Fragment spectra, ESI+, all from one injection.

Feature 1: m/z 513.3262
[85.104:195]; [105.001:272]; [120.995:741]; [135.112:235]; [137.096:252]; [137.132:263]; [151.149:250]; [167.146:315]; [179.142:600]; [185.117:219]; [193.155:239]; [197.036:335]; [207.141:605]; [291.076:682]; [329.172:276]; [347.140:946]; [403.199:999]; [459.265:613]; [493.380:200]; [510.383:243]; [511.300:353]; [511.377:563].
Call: Fragments with one fitting formula: 151.149 C11H19+, 137.096 C9H13O+, 135.112 C5H15N2O2+. RT 486 s.

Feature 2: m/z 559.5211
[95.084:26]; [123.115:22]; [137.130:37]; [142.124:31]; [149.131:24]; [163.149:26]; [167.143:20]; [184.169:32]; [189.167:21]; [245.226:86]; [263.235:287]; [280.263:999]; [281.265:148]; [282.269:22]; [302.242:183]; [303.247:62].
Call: Tentative composition C36H67N2O2+. Another ion of the same compound would help confirm this. (p = 0.82). RT 415 s.

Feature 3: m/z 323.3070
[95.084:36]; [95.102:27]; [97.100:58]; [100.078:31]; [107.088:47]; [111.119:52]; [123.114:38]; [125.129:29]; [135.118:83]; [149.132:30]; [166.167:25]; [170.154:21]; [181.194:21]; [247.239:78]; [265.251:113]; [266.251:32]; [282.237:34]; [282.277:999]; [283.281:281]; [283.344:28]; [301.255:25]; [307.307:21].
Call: Fragments with one fitting formula: 135.118 C10H15+, 97.100 C7H13+. Formula candidates: C20H39N2O+, score 0.42. RT 433 s.

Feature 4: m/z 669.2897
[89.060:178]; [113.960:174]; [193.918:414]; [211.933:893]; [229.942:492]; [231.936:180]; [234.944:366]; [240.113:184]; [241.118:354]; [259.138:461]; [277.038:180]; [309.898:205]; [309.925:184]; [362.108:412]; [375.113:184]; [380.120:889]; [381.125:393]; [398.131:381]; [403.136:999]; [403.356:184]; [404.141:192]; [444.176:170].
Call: Fragments with one fitting formula: 89.060 C4H9O2+. Often a marker: 89.060 (polyethylene glycol unit); isomers are possible. RT 340 s.

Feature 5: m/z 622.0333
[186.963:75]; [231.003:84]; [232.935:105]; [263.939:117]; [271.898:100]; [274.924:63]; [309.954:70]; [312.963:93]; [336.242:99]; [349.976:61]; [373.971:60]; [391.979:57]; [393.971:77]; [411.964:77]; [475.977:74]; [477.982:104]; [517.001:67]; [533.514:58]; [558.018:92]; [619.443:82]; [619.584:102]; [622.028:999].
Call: Losses from the precursor: CH2O2 + H2O to 558.018, C6H10O4 to 475.977. RT 582 s.

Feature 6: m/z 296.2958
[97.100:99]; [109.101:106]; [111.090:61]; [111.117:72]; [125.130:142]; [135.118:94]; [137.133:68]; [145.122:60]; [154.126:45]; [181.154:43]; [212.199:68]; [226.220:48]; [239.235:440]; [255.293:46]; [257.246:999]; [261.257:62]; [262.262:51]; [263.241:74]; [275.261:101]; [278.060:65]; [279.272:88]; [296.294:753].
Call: Fragments with one fitting formula: 111.117 C8H15+, 109.101 C8H13+, 97.100 C7H13+. RT 451 s.

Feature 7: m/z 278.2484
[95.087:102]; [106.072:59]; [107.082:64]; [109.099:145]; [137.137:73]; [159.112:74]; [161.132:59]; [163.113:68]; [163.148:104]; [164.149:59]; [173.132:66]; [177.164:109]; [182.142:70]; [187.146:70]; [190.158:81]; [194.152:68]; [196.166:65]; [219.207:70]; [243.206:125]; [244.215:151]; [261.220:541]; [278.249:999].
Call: Losses from the precursor: NH3 to 261.220. Fragments: 261.220 C18H29O+, 177.164 C13H21+, 163.148 C12H19+, 95.087 C7H11+. The ion is C18H32NO+. RT 387 s.

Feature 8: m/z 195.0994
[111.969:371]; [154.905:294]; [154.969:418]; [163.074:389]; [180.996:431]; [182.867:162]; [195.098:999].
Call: Losses from the precursor: CH4O to 163.074. Tentative composition C7H11N6O+. Possibly formed in the source. RT 181 s.

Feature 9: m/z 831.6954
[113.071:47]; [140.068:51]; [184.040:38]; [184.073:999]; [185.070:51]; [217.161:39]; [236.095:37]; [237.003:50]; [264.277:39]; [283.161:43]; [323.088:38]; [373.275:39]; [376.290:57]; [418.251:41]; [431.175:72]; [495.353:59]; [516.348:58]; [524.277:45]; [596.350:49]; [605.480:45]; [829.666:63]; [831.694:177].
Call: Fragments: 495.353 C24H52N2O6P+, 184.073 C5H15NO4P+. Tentative composition C47H96N2O7P+. (p = 0.64). RT 497 s.

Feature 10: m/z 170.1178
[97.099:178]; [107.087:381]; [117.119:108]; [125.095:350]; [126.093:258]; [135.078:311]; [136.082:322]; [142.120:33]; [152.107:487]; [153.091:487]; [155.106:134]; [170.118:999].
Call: Losses from the precursor: NH3 to 153.091, H2O to 152.107, CH3NO to 125.095. Tentative composition C9H16NO2+. The call may need more than this one scan. RT 391 s.

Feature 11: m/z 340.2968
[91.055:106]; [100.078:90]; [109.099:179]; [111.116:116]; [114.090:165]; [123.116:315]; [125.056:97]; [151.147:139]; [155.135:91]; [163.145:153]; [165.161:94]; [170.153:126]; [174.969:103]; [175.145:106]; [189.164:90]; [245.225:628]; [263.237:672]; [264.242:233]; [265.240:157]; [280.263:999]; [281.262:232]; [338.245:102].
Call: Fragments with one fitting formula: 123.116 C9H15+, 111.116 C8H15+, 91.055 C7H7+. Formula candidates: C19H38N3O2+, score 0.23. RT 412 s.

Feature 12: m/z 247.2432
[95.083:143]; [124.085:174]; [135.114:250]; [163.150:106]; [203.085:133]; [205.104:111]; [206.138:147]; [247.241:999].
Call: Tentative composition C18H31+. Possibly formed in the source. RT 433 s.

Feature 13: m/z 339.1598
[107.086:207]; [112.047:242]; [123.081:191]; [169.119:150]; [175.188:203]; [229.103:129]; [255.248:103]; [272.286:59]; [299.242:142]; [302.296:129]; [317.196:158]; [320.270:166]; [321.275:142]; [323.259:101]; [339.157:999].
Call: Fragments with one fitting formula: 123.081 C8H11O+, 107.086 C8H11+. RT 395 s.

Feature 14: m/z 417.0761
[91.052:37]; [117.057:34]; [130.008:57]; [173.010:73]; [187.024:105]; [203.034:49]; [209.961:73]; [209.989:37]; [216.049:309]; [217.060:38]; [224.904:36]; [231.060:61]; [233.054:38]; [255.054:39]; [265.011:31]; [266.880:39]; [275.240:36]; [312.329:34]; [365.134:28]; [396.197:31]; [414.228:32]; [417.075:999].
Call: Formula candidates: C19H17N2O7S+, score 0.12. RT 338 s.

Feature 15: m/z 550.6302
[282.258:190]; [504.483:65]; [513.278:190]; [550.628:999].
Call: Tentative composition C38H80N+. RT 585 s.

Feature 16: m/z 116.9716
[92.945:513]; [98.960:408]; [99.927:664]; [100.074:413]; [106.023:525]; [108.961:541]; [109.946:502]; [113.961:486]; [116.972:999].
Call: Losses from the precursor: H2O to 98.960. Tentative composition C2H3ClNaO2+. RT 601 s.

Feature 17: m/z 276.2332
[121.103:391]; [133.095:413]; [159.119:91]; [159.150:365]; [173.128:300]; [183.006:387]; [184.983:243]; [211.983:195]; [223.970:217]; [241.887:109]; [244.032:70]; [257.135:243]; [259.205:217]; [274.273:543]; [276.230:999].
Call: Losses from the precursor: NH3 to 259.205. RT 363 s.

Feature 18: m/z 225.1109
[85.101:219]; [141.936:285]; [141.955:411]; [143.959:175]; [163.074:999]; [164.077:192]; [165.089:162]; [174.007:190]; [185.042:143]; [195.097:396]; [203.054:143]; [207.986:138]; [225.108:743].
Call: Losses from the precursor: C2H4O2 to 165.089. Fragments with one fitting formula: 85.101 C6H13+. RT 180 s.

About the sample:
Organism: Homo sapiens
Mass spectrometer: maXis
Extract: methanol-water (4:1)
Method: C18 reverse phase, ESI positive, maXis
Material: saliva
Clinical group: severe dental caries
Dentition stage: Mixed
Dataset: Children Saliva
Tags: Saliva Childhood Caries Health
